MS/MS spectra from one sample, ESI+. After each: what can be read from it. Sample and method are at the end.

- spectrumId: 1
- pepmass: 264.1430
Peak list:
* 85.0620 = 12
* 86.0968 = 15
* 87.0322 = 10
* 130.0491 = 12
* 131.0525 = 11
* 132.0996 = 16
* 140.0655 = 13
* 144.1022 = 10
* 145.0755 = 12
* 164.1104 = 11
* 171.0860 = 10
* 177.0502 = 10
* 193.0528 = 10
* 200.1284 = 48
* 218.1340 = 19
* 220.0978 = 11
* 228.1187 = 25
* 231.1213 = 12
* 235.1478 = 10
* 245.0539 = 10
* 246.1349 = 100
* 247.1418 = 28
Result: Ion formula C11H22NO6+; adduct and structure open. This scan alone may not settle the call. Retention 0.5 min.

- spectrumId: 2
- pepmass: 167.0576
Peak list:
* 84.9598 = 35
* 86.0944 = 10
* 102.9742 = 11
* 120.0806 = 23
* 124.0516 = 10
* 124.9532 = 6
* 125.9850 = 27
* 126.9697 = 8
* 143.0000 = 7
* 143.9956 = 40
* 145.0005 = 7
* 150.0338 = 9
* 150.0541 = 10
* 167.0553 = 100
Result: Mass differences fit HNCO to 124.0516. Retention 0.6 min.

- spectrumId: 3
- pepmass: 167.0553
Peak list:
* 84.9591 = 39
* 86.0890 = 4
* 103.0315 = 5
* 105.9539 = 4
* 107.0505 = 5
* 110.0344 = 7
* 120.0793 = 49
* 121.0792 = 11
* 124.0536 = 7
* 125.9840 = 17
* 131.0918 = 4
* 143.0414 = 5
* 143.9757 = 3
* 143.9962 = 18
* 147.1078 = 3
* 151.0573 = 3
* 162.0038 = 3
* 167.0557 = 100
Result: Tentative composition C6H7N4O2+. This scan alone may not settle the call. Retention 0.6 min.

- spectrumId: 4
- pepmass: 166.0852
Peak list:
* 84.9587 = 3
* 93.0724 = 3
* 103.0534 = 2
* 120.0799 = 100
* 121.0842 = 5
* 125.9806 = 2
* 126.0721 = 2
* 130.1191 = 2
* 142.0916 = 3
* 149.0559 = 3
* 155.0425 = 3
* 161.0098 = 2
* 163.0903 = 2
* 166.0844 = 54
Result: Mass differences fit CH2O2 to 120.0799. Low-mass fragments fit 120.0799 C8H10N+. Commonly read as 120.0799 (phenylalanine immonium), though other structures fit. Candidate ion formulas, none certain: C9H12NO2+, score 0.73. The first would be C9H11NO2 as [M+H]+. Retention 0.6 min.

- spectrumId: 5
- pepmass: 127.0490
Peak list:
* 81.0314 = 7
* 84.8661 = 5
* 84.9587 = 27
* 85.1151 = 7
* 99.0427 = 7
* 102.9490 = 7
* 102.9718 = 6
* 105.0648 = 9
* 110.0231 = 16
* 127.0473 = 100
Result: Mass differences fit NH3 to 110.0231. Low-mass fragments fit 110.0231 C5H4NO2+. Retention 0.6 min.

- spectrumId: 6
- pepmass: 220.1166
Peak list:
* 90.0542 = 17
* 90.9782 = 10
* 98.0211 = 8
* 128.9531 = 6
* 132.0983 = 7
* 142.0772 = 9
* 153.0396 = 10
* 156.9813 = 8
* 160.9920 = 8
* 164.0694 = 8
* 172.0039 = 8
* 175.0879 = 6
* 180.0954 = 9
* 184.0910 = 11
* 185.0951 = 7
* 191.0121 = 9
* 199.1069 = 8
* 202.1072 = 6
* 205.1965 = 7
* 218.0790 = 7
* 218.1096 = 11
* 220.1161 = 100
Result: Ion formula C9H18NO5+; adduct and structure open. This scan alone may not settle the call. Retention 0.8 min.

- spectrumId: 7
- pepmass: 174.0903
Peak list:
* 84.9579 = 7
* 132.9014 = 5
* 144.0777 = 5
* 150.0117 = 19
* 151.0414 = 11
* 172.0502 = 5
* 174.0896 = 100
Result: Tentative composition C11H12NO+. This scan alone may not settle the call. Retention 1.0 min.

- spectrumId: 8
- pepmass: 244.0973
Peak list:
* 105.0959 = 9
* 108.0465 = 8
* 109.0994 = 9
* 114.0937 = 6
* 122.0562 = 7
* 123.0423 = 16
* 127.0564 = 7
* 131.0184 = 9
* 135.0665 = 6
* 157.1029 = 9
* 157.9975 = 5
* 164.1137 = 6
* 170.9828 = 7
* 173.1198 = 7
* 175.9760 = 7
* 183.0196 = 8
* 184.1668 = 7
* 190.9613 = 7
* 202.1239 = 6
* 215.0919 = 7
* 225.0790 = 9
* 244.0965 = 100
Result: Tentative composition C14H14NO3+. This scan alone may not settle the call. Retention 1.1 min.

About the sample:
Organism or sample type: Homo sapiens
Acquired on: maXis impact HD
Sample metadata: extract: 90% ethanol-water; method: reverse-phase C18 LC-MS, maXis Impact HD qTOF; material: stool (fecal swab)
Project: American Gut Phase 1 - Metabolomics
Accession: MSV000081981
